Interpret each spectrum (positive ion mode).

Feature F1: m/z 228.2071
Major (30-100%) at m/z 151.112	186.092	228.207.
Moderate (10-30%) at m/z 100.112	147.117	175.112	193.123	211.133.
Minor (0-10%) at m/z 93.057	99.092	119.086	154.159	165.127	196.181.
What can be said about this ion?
Neutral losses: CH4O to 196.181. By mass alone: 154.159 C10H20N+, 100.112 C6H14N+, 99.092 C5H11N2+. Formula: undetermined. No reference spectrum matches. Observed at 415 s.

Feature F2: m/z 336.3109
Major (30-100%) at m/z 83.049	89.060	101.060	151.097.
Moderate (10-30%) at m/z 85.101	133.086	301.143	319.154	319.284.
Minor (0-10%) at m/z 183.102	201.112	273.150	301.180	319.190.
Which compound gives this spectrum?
[M+NH4]+ of C18H38O4; probably Triethylene Glycol Monododecyl Ether, CCCCCCCCCCCCOCCOCCOCCO or a near isomer. Class: Organooxygen compounds. Confidence 0.74. Observed at 447 s.
Chance of each structure for C18H38O4 [M+NH4]+: Triethylene Glycol Monododecyl Ether, CCCCCCCCCCCCOCCOCCOCCO (0.43) | not listed (0.57)
Assigned peaks: 83.049 C5H7O+ | 85.101 C6H13+ | 101.060 C5H9O2+ | 151.097 C6H15O4+ loss of C12H27N | 319.284 C18H39O4+ loss of NH3

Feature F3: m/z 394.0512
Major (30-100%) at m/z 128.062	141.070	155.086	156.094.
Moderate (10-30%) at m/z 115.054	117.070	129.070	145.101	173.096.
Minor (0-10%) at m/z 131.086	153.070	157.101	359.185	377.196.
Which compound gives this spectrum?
By mass alone: 157.101 C12H13+, 155.086 C12H11+, 145.101 C11H13+, 141.070 C11H9+, 131.086 C10H11+, 129.070 C10H9+, 117.070 C9H9+, 115.054 C9H7+. Candidate ion formulas, none certain: C11H18NNaO11P+, score 0.14; C18H17ClNO5S+, score 0.10. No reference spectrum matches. Observed at 492 s.

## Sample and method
Source given for the study: environmental samples
Acquired on: Q Exactive
Study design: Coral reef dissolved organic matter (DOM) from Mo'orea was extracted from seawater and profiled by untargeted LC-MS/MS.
Method: Q Exactive LC-MS/MS, PPL extract
Setting: coral reef, Mo'orea
Material: seawater DOM (PPL extract)
Study: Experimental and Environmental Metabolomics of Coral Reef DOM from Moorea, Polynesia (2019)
